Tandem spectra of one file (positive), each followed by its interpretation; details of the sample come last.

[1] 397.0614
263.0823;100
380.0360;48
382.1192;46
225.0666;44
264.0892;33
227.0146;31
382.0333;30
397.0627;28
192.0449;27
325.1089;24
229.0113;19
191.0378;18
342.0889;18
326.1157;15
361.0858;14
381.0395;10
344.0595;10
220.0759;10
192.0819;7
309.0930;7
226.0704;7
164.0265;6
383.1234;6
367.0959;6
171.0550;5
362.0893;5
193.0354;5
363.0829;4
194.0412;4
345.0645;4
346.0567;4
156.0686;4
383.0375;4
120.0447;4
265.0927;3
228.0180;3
C20H15Cl2N4O+; most likely C20H14Cl2N4O as [M+H]+. No structure assigned. Eluted at 10.5 min.

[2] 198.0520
120.0441;100 C7H6NO+ loss of C3H3NaO
196.0765;28
198.0548;10 C10H9NNaO2+ (precursor)
138.0552;9 C7H8NO2+ loss of C3HNa
121.0463;7
91.0549;6 C7H7+
138.0304;5
182.0199;5
133.1008;5
170.0599;4
133.0519;4
65.0381;4
107.0858;4
144.0814;4
179.1064;3
81.0704;3
179.0867;3
172.0756;3
C10H9NNaO2+; most likely C10H9NO2 as [M+Na]+. No structure assigned. This scan alone may not settle the call. Eluted at 9.8 min.

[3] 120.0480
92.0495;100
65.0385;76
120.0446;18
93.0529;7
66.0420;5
Unassigned. Eluted at 9.6 min.

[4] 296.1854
147.0809;100 C10H11O+
191.1071;54 C12H15O2+
132.1021;22 C6H14NO2+
148.0839;10
192.1105;8
249.0659;5
134.0598;4 C8H8NO+
282.0439;4
119.0860;4
120.0446;4
222.0062;3
C16H26NO4+; most likely C16H25NO4 as [M+H]+. No structure assigned. Class: Benzene and substituted derivatives. Eluted at 10.2 min.
Structure candidates for C16H25NO4 [M+H]+, most likely first: 0.19 Cc1cc(C)c(C(=O)OCCN(CCO)CCO)c(C)c1 (in silico) | 0.81 none of these

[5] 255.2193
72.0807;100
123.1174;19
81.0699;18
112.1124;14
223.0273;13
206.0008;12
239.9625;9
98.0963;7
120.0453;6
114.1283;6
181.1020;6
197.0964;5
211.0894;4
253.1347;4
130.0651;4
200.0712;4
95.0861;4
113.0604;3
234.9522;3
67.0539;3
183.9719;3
Fragments with one fitting formula: 114.1283 C7H16N+, 112.1124 C7H14N+, 98.0963 C6H12N+, 72.0807 C4H10N+. Eluted at 10.4 min.

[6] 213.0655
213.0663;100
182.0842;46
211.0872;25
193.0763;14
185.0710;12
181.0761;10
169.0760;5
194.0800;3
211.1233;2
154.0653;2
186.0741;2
C12H9N2O2+; most likely C12H8N2O2 as [M+H]+. No structure assigned. Eluted at 10.0 min.

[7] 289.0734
271.0640;100 C15H12ClN2O+ loss of H2O
243.0688;70 C14H12ClN2+ loss of CH2O2
289.0745;61 C15H14ClN2O2+ (precursor)
273.0614;24
245.0666;21
272.0673;18
244.0694;15
262.0755;13
216.0454;10
219.0914;8 C15H11N2+ loss of H3ClO2
273.1025;6
247.0856;5
287.0935;5
287.0488;5
259.1240;5
229.0528;4 C13H10ClN2+ loss of C2H4O2
208.0992;4
245.1083;4
120.0443;4
201.0792;4
226.0543;3
272.0950;3
C15H14ClN2O2+; most likely C15H13ClN2O2 as [M+H]+. No structure assigned. Eluted at 10.5 min.

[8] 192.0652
120.0446;100 C7H6NO+ loss of C3H4O2
146.0606;79 C9H8NO+ loss of CH2O2
132.0812;47
174.0554;47 C10H8NO2+ loss of H2O
130.0658;37 C9H8N+ loss of CH2O3
110.0095;29
98.0968;29
82.0137;28
156.0814;26
117.0576;26 C8H7N+•
174.0932;24
87.0271;20
92.0501;20 C6H6N+
144.0457;19 C9H6NO+ loss of CH4O2
146.0950;19
58.9605;18
131.0699;17
128.0207;17
131.0493;15 C9H7O+ loss of CH3NO2
118.0645;14 C8H8N+ loss of C2H2O3
121.0475;14
99.0445;14 C5H7O2+ loss of C5H3NO
121.9669;13
56.9651;13
70.0653;13
81.0693;12
103.0558;11
91.0540;11 C7H7+
86.9935;10
100.0226;10
116.1052;10
129.0699;10
135.0425;10
144.0818;9
131.9610;9
157.0849;9
C10H10NO3+; most likely C10H9NO3 as [M+H]+. No structure assigned. Eluted at 10.4 min.

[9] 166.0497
120.0445;100 C7H6NO+ loss of CH2O2
92.0496;41 C6H6N+ loss of C2H2O3
148.0397;22 C8H6NO2+ loss of H2O
121.0480;10
105.0450;8
77.0387;6 C6H5+ loss of C2H3NO3
84.9599;6
65.0386;5 C5H5+
130.0291;3
Tentatively Formylanthranilic acid, O=CNc1ccccc1C(=O)O (C8H7NO3, [M+H]+). Eluted at 10.2 min.
Structure candidates for C8H7NO3 [M+H]+, most likely first: 0.53 Formylanthranilic acid, O=CNc1ccccc1C(=O)O | 0.03 2-hydroxy-1,2-dihydro-3,1-benzoxazin-4-one, O=C1OC(O)Nc2ccccc21 | 0.44 none of these

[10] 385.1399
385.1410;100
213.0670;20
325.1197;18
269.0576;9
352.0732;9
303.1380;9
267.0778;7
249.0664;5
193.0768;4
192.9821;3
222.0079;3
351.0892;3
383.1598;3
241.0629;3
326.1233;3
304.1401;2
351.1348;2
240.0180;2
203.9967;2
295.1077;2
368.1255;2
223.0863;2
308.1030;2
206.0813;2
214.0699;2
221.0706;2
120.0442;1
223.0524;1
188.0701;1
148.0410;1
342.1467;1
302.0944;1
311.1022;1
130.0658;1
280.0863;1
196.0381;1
Reads as metal adduct ion. Eluted at 10.2 min.

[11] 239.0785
198.0552;100 C12H8NO2+ loss of H4NNa
225.0664;19
239.0816;15 C12H12N2NaO2+ (precursor)
197.0707;13 C12H9N2O+ loss of H3NaO
120.0447;4
170.0658;3
C12H12N2NaO2+; most likely C12H12N2O2 as [M+Na]+. No structure assigned. Another ion of the same compound would help confirm this. Eluted at 9.8 min.

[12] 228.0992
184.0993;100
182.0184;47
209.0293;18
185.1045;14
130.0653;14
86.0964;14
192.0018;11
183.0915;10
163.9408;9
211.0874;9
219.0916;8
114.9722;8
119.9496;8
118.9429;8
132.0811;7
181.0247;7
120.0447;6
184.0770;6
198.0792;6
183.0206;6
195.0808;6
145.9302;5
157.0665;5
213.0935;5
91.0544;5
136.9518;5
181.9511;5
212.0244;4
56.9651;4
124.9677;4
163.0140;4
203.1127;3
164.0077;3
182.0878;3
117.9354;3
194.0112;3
Reads as calcium adduct ion (CaC8H21O3Na+). Eluted at 10.4 min.

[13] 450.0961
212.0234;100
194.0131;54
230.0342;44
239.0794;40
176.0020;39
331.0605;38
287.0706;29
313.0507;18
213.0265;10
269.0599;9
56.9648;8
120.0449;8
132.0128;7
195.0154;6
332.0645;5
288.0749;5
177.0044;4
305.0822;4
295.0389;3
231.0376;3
Candidate ion formulas, none certain: C19H20N3O8S+ 0.46. Eluted at 9.7 min.

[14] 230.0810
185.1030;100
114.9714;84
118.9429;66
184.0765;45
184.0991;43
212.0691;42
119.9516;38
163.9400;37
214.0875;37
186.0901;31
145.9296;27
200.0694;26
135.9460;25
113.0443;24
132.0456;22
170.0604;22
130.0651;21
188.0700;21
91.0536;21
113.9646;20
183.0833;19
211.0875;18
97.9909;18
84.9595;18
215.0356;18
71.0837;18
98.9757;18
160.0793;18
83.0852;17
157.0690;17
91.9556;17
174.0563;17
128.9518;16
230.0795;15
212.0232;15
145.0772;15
Losses from the precursor: CH2O2 to 184.0765, C2H4O2 to 170.0604. Fragments with one fitting formula: 130.0651 C9H8N+, 91.0536 C7H7+. Commonly read as 130.0651 (indole methylene), 91.0536 (benzyl or tropylium), though other structures fit. Eluted at 10.5 min.

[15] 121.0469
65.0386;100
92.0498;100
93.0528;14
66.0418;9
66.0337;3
Tentatively 2-Aminobenzoic acid, Nc1ccccc1C(=O)O (C7H7NO2, [M+H-H2O]+). The selected precursor is its M+1 isotope peak. Eluted at 9.7 min.

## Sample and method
Organism: Pseudomonas aurantiaca
Instrument: maXis
Preparation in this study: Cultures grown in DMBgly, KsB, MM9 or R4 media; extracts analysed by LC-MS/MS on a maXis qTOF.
Sample metadata: strain: PB-St2
Title: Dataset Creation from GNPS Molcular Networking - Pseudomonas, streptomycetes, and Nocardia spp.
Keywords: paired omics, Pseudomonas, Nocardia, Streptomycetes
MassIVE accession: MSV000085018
